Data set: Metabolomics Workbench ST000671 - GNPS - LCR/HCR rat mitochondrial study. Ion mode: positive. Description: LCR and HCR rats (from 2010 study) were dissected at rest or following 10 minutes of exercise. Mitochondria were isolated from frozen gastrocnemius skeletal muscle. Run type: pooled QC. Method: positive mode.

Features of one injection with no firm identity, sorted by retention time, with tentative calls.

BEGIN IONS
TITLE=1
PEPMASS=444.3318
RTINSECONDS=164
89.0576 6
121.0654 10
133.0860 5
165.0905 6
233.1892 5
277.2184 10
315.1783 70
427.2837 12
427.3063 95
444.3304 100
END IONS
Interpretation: Tentatively CC(C)(C)CC(C)(C)c1ccc(OCCOCCOCCOCCOCCO)cc1 or a related isomer (C24H42O6, [M+NH4]+). Class: Benzene and substituted derivatives. Confidence 0.52.
Peaks:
- 121.0654 C8H9O+
- 165.0905 C10H13O2+
- 233.1892 C16H25O+
- 315.1783 C16H27O6+
- 427.3063 C24H43O6+ (NH3 lost)
- 444.3304 C24H46NO6+ (precursor)
Possible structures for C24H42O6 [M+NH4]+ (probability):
- 45% CC(C)(C)CC(C)(C)c1ccc(OCCOCCOCCOCCOCCO)cc1
- 55% none of these

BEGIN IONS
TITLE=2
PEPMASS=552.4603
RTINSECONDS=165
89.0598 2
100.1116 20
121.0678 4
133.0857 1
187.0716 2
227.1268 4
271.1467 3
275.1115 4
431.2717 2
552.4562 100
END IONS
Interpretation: Fragments with one fitting formula: 100.1116 C6H14N+, 89.0598 C4H9O2+.

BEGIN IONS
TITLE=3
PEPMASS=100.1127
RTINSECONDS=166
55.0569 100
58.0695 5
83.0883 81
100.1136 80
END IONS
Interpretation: Composition C6H14N+; not identified further.

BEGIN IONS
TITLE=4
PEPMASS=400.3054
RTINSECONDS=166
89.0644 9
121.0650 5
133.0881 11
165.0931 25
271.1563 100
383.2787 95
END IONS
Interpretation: Ion formula probably C22H42NO5+. The call may need more than this one scan.

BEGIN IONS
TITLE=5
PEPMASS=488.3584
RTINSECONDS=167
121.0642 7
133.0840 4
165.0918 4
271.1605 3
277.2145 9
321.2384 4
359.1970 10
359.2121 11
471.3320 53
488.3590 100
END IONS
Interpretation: Neutral losses: NH3 to 471.3320.

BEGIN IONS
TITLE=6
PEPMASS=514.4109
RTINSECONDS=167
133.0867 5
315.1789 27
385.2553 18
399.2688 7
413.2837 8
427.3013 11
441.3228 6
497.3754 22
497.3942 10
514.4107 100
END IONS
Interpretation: Ion formula probably C29H56NO6+. This scan alone may not settle the call.

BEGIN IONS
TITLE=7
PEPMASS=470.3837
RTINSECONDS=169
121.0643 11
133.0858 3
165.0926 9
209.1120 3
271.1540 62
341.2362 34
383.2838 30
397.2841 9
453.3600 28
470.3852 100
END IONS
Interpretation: Ion formula probably C27H52NO5+. Confidence 0.66.
Peaks:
- 121.0643 C8H9O+
- 271.1540 C14H23O5+
- 453.3600 C27H49O5+ (NH3 lost)
- 470.3852 C27H52NO5+ (precursor)

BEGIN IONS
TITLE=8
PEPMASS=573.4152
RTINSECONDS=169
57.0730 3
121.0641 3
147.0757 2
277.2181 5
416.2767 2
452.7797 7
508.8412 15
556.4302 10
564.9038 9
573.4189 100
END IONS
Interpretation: Fragments with one fitting formula: 147.0757 C5H11N2O3+.

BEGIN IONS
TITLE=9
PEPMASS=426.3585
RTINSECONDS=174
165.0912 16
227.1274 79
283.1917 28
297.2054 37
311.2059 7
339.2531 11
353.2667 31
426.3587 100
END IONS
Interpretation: Ion formula probably C25H48NO4+. Confidence 0.84.
Peaks:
- 165.0912 C10H13O2+
- 227.1274 C12H19O4+
- 283.1917 C16H27O4+
- 297.2054 C17H29O4+
- 339.2531 C20H35O4+ (C5H13N lost)
- 353.2667 C21H37O4+ (C4H11N lost)
- 426.3587 C25H48NO4+ (precursor)

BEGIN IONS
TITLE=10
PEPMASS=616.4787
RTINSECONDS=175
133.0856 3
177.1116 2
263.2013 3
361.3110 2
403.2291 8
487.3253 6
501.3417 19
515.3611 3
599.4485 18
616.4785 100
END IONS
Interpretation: C34H66NO8+; most likely C34H62O8 as [M+NH4]+. No structure assigned. Class: Benzene and substituted derivatives. Confidence 0.82.
Peaks:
- 263.2013 C17H27O2+
- 487.3253 C26H47O8+
- 501.3417 C27H49O8+
- 515.3611 C28H51O8+
- 599.4485 C34H63O8+ (NH3 lost)
- 616.4785 C34H66NO8+ (precursor)

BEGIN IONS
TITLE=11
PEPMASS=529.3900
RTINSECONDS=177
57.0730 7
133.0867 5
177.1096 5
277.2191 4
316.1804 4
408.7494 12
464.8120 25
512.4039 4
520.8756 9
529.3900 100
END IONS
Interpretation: Fragments with one fitting formula: 133.0867 C6H13O3+.

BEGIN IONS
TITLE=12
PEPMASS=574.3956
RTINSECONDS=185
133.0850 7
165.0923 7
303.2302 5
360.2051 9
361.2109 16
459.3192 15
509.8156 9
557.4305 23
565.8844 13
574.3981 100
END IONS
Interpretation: Fragments with one fitting formula: 165.0923 C10H13O2+.

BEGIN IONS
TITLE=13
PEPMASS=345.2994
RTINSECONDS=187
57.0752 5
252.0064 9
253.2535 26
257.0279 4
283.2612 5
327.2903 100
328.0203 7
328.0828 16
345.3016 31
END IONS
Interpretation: Tentatively the lipid MG 17:0 (C20H40O4, [M+H]+). This scan alone may not settle the call. Confidence 0.52.
Peaks:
- 253.2535 C17H33O+ (C3H8O3 lost)
- 327.2903 C20H39O3+ (H2O lost)
- 345.3016 C20H41O4+ (precursor)

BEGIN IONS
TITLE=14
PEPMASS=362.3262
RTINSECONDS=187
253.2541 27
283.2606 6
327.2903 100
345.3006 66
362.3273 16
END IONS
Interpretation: Probably MG 17:0, C20H40O4, as [M+NH4]+. Confidence 0.83.
Peaks:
- 253.2541 C17H33O+
- 327.2903 C20H39O3+ (H2O + NH3 lost)
- 345.3006 C20H41O4+ (NH3 lost)
- 362.3273 C20H44NO4+ (precursor)

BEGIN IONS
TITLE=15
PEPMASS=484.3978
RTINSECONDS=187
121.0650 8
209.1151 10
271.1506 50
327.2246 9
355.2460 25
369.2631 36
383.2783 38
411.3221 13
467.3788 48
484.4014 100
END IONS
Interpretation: Composition C28H54NO5+; not identified further. This scan alone may not settle the call.

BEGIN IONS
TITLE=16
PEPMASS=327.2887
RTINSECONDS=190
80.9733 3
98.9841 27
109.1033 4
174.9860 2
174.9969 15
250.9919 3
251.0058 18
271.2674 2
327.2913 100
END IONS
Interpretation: Ion formula probably C20H39O3+. The call may need more than this one scan.

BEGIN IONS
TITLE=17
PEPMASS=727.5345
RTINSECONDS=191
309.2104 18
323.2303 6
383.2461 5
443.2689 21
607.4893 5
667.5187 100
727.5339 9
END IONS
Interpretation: Neutral losses: C2H4O2 to 667.5187. Ranked ion formulas (unconfirmed): C40H76N2O7P+, score 0.16.

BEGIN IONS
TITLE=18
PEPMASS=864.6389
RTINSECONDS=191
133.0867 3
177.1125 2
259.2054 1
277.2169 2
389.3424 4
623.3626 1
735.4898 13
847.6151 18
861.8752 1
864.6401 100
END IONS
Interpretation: C46H90NO13+; most likely C46H86O13 as [M+NH4]+. No structure assigned. Confidence 0.81.
Peaks:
- 259.2054 C18H27O+
- 277.2169 C18H29O2+
- 389.3424 C26H45O2+
- 623.3626 C30H55O13+
- 735.4898 C38H71O13+
- 847.6151 C46H87O13+ (NH3 lost)
- 864.6401 C46H90NO13+ (precursor)
Possible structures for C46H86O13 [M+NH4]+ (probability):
- 19% CC(C)(C)CC(C)(C)c1ccc(OCCOCCOCCOCCOCCOCCOCCOCCOCCOCCOCCOCCO)c(C(C)(C)CC(C)(C)C)c1 (in silico)
- 81% none of these

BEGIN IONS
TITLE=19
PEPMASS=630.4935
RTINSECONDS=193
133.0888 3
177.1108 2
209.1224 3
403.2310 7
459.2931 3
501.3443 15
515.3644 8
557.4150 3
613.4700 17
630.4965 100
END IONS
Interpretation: C35H68NO8+; most likely C35H64O8 as [M+NH4]+. No structure assigned. Confidence 0.80.
Peaks:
- 403.2310 C20H35O8+
- 459.2931 C24H43O8+
- 501.3443 C27H49O8+
- 613.4700 C35H65O8+ (NH3 lost)
- 630.4965 C35H68NO8+ (precursor)

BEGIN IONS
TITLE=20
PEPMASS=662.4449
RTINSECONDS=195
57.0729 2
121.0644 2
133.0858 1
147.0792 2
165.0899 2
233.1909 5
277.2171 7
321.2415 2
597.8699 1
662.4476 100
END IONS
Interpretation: C34H64NO11+; most likely C34H60O11 as [M+NH4]+. No structure assigned. Confidence 0.88.
Peaks:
- 121.0644 C8H9O+
- 133.0858 C6H13O3+
- 233.1909 C16H25O+
- 277.2171 C18H29O2+
- 321.2415 C20H33O3+
- 662.4476 C34H64NO11+ (precursor)
Possible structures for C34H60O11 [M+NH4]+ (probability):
- 41% CCCCCCCCc1ccc(OCCOCCOCCOCCOCCOCCOCCOCCOCCC(=O)OC)cc1
- 8% CCCCCCCCc1ccc(OCCOCCOCCOCCOCCOCCOCCOCCOCCOC(C)=O)cc1
- 4% CCCCCCCCc1ccc(OCCOCCOCCOCCOCCOCCOCCOCCOCCOCC=O)cc1
- 3% COC(=O)CCOCCOCCOCCOCCOCCOCCOCCOCCOc1ccc(C(C)(C)CC(C)(C)C)cc1 (in silico)
- 44% none of these

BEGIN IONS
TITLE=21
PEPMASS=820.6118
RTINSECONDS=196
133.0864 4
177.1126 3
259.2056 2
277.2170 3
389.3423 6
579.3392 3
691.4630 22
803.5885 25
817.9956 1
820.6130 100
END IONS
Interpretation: C44H86NO12+; most likely C44H82O12 as [M+NH4]+. No structure assigned. Confidence 0.80.
Peaks:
- 259.2056 C18H27O+
- 277.2170 C18H29O2+
- 389.3423 C26H45O2+
- 579.3392 C28H51O12+
- 691.4630 C36H67O12+
- 803.5885 C44H83O12+ (NH3 lost)
- 820.6130 C44H86NO12+ (precursor)
Possible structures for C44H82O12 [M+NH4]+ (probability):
- 15% CC(C)(C)CC(C)(C)c1ccc(OCCOCCOCCOCCOCCOCCOCCOCCOCCOCCOCCO)c(C(C)(C)CC(C)(C)C)c1 (in silico)
- 85% none of these

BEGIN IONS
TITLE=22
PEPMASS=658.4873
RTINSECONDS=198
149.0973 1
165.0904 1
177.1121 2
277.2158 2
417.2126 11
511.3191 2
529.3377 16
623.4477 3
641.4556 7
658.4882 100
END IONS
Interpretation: C36H68NO9+; most likely C36H64O9 as [M+NH4]+. No structure assigned. Confidence 0.74.
Peaks:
- 149.0973 C10H13O+
- 165.0904 C10H13O2+
- 277.2158 C18H29O2+
- 417.2126 C20H33O9+
- 529.3377 C28H49O9+
- 658.4882 C36H68NO9+ (precursor)

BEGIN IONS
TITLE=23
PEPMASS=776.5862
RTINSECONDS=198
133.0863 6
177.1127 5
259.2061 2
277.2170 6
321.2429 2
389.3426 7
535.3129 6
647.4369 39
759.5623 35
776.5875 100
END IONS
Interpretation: Ion formula probably C42H82NO11+. Confidence 0.67.
Peaks:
- 259.2061 C18H27O+
- 277.2170 C18H29O2+
- 321.2429 C20H33O3+
- 389.3426 C26H45O2+
- 535.3129 C26H47O11+
- 647.4369 C34H63O11+
- 759.5623 C42H79O11+ (NH3 lost)
- 776.5875 C42H82NO11+ (precursor)
Possible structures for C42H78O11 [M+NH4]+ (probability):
- 17% CC(C)(C)CC(C)(C)c1ccc(OCCOCCOCCOCCOCCOCCOCCOCCOCCOCCO)c(C(C)(C)CC(C)(C)C)c1 (in silico)
- 83% none of these

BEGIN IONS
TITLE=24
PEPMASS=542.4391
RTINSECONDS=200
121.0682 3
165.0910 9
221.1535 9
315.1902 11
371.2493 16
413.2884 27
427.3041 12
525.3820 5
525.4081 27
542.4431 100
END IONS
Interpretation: Ion formula probably C31H60NO6+.

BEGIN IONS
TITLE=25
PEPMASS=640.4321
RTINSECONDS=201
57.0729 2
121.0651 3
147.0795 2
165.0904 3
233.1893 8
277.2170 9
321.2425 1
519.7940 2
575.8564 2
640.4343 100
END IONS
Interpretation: Ranked ion formulas (unconfirmed): C42H58NO4+, score 0.08.

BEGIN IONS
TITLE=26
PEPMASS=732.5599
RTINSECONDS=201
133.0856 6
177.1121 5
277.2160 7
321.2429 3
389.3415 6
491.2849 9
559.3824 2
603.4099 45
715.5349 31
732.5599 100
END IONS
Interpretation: Tentatively CC(C)(C)CC(C)(C)c1ccc(OCCOCCOCCOCCOCCOCCOCCOCCOCCO)c(C(C)(C)CC(C)(C)C)c1 (C40H74O10, [M+NH4]+). Class: Benzene and substituted derivatives. Confidence 0.68.
Peaks:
- 277.2160 C18H29O2+
- 321.2429 C20H33O3+
- 389.3415 C26H45O2+
- 491.2849 C24H43O10+
- 559.3824 C30H55O9+
- 603.4099 C32H59O10+
- 715.5349 C40H75O10+ (NH3 lost)
- 732.5599 C40H78NO10+ (precursor)
Possible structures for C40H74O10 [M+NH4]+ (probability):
- 68% CC(C)(C)CC(C)(C)c1ccc(OCCOCCOCCOCCOCCOCCOCCOCCOCCO)c(C(C)(C)CC(C)(C)C)c1
- 32% none of these

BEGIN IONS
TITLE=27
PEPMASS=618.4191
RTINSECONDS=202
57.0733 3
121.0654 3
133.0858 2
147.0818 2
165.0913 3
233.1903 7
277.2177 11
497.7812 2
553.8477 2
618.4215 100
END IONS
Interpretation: C32H60NO10+; most likely C32H56O10 as [M+NH4]+. No structure assigned. Confidence 0.88.
Peaks:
- 121.0654 C8H9O+
- 133.0858 C6H13O3+
- 165.0913 C10H13O2+
- 233.1903 C16H25O+
- 277.2177 C18H29O2+
- 618.4215 C32H60NO10+ (precursor)
Possible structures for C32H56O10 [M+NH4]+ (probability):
- 30% CCCCCCCCc1ccc(OCCOCCOCCOCCOCCOCCOCCOCCC(=O)OC)cc1
- 6% COC(=O)CCOCCOCCOCCOCCOCCOCCOCCOc1ccc(C(C)(C)CC(C)(C)C)cc1 (in silico)
- 6% CCCCCCCCc1ccc(OCCOCCOCCOCCOCCOCCOCCOCCOC(C)=O)cc1
- 58% none of these

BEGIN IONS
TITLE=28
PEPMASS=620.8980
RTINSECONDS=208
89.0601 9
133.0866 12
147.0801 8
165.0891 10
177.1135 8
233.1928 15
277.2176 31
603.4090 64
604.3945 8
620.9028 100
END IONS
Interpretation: Fragments with one fitting formula: 133.0866 C6H13O3+, 89.0601 C4H9O2+.

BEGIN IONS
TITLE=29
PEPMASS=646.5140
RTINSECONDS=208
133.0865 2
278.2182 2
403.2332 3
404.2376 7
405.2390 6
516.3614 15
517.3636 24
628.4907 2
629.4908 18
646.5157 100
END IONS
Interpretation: Ion formula probably C36H70NO8+. Class: Benzene and substituted derivatives. What was isolated is the M+2 isotope of that ion. Confidence 0.87.

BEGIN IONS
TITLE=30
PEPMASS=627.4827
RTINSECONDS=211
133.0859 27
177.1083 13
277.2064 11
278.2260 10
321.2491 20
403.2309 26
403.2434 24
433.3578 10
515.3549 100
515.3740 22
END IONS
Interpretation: Ion formula probably C36H67O8+. This ion alone may not settle the call. Confidence 0.86.
Peaks:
- 278.2260 C18H30O2+•
- 403.2309 C20H35O8+
- 515.3549 C28H51O8+

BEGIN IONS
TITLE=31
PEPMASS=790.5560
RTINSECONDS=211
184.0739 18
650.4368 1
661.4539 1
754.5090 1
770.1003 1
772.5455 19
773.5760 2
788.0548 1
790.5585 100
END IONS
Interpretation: Ion formula probably C42H81NO10P+. Class: Glycerophospholipids. Confidence 0.90.
Peaks:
- 184.0739 C5H15NO4P+
- 650.4368 C33H65NO9P+
- 772.5455 C42H79NO9P+ (H2O lost)
- 790.5585 C42H81NO10P+ (precursor)

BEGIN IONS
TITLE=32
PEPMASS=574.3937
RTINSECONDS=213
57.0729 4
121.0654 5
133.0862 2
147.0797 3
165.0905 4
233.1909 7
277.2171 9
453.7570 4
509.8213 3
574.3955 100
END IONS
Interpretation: Ion formula probably C30H56NO9+. Confidence 0.65.
Peaks:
- 121.0654 C8H9O+
- 133.0862 C6H13O3+
- 147.0797 C10H11O+
- 165.0905 C10H13O2+
- 233.1909 C16H25O+
- 277.2171 C18H29O2+
- 574.3955 C30H56NO9+ (precursor)
Possible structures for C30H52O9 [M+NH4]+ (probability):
- 11% CCCCCCCCc1ccc(OCCOCCOCCOCCOCCOCCOCCC(=O)OC)cc1
- 7% CCCCCCCCc1ccc(OCCOCCOCCOCCOCCOCCOCCOCC=O)cc1
- 5% CCCCCCCCCc1ccc(OCCOCCOCCOCCOCCOCCOCCC(=O)O)cc1
- 5% COC(=O)CCOCCOCCOCCOCCOCCOCCOc1ccc(C(C)(C)CC(C)(C)C)cc1 (in silico)
- 72% none of these

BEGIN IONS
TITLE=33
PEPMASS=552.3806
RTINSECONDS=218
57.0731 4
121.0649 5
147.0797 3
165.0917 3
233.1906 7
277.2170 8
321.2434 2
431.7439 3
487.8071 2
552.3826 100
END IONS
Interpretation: Unassigned.

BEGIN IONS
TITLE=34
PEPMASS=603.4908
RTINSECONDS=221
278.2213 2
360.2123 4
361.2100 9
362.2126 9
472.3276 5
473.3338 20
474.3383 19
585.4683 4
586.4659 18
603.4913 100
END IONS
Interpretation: Neutral losses: NH3 to 586.4659.
